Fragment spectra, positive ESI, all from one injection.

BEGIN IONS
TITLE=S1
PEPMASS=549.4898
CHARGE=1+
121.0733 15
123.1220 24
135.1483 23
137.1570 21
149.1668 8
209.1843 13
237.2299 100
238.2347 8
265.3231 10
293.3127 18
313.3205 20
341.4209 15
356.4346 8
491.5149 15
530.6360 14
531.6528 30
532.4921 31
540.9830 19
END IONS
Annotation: Composition C35H65O4+; not identified further. This scan alone may not settle the call. Some main peaks are unassigned, so the spectrum may be mixed. RT 13.4 min.

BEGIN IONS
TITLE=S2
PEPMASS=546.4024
90.9683 6
121.0649 19 C8H9O+
133.0863 100
147.0815 10 C10H11O+
165.0917 40 C10H13O2+
171.8852 6
173.1364 5
177.1129 28
209.1183 30 C12H17O3+
223.1669 5
247.2067 37 C17H27O+
291.2331 79 C19H31O2+
335.2596 9
358.3641 8
359.2092 10
368.1713 6
403.2331 22 C20H35O8+
529.3795 13
END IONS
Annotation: [M+NH4]+ of C29H52O8; a weak lead is CCCCCCCCCc1ccc(OCCOCCOCCOCCOCCOCCOCCO)cc1 or something close to it. Confidence 0.51. RT 13.7 min.
Ranked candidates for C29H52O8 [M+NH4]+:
  CCCCCCCCCc1ccc(OCCOCCOCCOCCOCCOCCOCCO)cc1, p=0.21
  CCCCCCC(C)(C)c1ccc(OCCOCCOCCOCCOCCOCCOCCO)cc1, p=0.17
  something else, p=0.62

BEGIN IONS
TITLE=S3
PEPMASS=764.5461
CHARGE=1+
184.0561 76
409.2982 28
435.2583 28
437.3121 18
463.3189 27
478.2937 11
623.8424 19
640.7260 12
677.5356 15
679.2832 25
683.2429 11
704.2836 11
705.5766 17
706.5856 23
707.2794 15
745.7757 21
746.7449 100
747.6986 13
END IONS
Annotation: Tentative composition C40H79NO10P+. RT 13.9 min.

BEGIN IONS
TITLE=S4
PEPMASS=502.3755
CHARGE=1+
121.0652 41 C8H9O+
133.0864 100
147.0812 14 C10H11O+
149.0970 9 C10H13O+
165.0920 50 C10H13O2+
177.1134 22
209.1170 27 C12H17O3+
242.1855 7
247.2066 48 C17H27O+
291.2330 73
292.9827 7
304.1002 7
315.1807 7 C16H27O6+
323.9994 9
359.2090 39
397.1997 6
431.5198 9
497.0875 7
END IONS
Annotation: [M+NH4]+ of C27H48O7; a weak lead is CCCCCCCCCc1ccc(OCCOCCOCCOCCOCCOCCO)cc1 or something close to it. Class: Benzene and substituted derivatives. Confidence 0.51. RT 13.8 min.
Ranked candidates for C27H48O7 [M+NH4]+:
  CCCCCCCCCc1ccc(OCCOCCOCCOCCOCCOCCO)cc1, p=0.37
  CCCCCCC(C)(C)c1ccc(OCCOCCOCCOCCOCCOCCO)cc1, p=0.29
  CCC(C)CCC(CC)c1ccc(OCCOCCOCCOCCOCCOCCO)cc1, p=0.04
  something else, p=0.30

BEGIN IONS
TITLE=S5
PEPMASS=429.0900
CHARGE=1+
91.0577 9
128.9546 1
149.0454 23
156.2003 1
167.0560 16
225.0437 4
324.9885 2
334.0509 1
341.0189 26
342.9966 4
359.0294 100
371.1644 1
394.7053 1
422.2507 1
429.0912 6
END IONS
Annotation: Reads as siloxane background ion. Confidence 0.95. RT 14.0 min.

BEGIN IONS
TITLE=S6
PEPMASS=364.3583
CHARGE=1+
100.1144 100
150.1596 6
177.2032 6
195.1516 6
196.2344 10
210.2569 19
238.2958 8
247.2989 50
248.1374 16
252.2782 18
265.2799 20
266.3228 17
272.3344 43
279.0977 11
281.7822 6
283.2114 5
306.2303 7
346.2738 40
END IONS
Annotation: Tentative composition C24H46NO+. This scan alone may not settle the call. Some main peaks are unassigned, so the spectrum may be mixed. RT 13.5 min.

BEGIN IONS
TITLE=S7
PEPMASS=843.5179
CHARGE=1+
100.0102 3
120.9665 42
121.1019 3
195.0034 8 C3H9NaO6P+
225.0432 3
324.0020 4
339.2906 94 C21H39O3+
347.4112 3
361.2720 7 C21H38NaO3+
365.9562 3
385.2744 58 C25H37O3+
407.2565 70
459.2491 44 C21H41NaO7P+
487.2227 6 C25H37NaO6P+
505.2341 100 C25H39NaO7P+
569.1635 3
642.2950 3
683.0105 3
END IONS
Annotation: Tentative composition C46H77NaO10P+. RT 13.8 min.

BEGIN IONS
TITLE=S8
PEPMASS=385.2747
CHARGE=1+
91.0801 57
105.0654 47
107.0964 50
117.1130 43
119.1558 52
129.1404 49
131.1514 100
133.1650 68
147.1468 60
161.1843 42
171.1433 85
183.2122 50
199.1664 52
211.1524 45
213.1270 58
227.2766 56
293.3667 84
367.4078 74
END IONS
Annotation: Tentative composition C25H37O3+. Some main peaks are unassigned, so the spectrum may be mixed. RT 13.8 min.

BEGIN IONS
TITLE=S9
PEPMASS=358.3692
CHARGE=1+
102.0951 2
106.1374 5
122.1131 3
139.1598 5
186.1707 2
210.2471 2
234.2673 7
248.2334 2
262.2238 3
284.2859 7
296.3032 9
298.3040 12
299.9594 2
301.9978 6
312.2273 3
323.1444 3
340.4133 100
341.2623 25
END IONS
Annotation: Tentative composition C22H48NO2+. This scan alone may not settle the call. RT 13.7 min.

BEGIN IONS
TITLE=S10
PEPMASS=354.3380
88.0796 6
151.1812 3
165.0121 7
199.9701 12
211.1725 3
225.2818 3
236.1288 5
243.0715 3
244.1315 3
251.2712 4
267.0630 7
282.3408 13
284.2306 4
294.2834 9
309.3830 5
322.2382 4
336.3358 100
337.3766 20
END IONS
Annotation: Tentative composition C22H44NO2+. This scan alone may not settle the call. Some main peaks are unassigned, so the spectrum may be mixed. RT 13.7 min.

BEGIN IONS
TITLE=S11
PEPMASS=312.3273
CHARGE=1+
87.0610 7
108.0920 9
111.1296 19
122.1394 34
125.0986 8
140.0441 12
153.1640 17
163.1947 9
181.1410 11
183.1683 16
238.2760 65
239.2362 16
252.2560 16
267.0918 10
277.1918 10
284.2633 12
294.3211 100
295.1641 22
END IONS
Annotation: Tentative composition C20H42NO+. This scan alone may not settle the call. Some main peaks are unassigned, so the spectrum may be mixed. RT 13.8 min.

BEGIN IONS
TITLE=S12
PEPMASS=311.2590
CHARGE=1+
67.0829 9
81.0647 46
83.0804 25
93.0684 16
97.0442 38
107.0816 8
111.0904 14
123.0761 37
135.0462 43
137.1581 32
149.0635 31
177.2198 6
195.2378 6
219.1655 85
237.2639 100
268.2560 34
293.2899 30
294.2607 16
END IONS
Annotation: Composition C19H35O3+; not identified further. This scan alone may not settle the call. Some main peaks are unassigned, so the spectrum may be mixed. RT 13.9 min.

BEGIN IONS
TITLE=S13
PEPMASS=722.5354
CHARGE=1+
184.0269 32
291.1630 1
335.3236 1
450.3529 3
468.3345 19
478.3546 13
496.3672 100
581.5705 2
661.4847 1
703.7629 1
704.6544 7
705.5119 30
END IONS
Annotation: Tentative composition C38H77NO9P+. This scan alone may not settle the call. Some main peaks are unassigned, so the spectrum may be mixed. RT 13.7 min.

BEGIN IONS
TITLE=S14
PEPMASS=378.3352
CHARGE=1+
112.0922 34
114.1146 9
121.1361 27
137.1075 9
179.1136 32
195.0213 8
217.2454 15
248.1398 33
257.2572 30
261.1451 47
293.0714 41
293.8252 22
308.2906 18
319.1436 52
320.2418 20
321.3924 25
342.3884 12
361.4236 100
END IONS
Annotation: Composition C22H45NNaO2+; not identified further. This ion alone may not settle the call. Some main peaks are unassigned, so the spectrum may be mixed. RT 13.6 min.

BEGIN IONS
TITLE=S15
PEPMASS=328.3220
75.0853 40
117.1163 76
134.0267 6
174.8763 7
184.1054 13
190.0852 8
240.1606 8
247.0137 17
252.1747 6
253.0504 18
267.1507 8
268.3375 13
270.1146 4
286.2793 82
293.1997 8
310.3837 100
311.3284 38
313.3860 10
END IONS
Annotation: Tentative composition C20H42NO2+. Some main peaks are unassigned, so the spectrum may be mixed. RT 13.5 min.

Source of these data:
Sample origin: Homo sapiens
Mass spectrometer: LTQ Orbitrap Velos
Time: 48 h
Treatment: viral protein orf9b plasmid
Material: cells
Strain: HEK293T
Dataset: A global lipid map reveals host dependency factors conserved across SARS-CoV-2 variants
